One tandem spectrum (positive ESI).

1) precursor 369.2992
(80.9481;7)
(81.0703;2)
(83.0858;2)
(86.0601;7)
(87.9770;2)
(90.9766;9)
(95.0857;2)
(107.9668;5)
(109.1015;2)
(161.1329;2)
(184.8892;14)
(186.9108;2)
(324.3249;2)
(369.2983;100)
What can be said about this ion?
Best ion formula, uncertain: C22H41O4+. A better scan would help confirm this. tR 309 s.

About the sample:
Instrument: Q Exactive
Method: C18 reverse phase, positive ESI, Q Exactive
Run type: blank
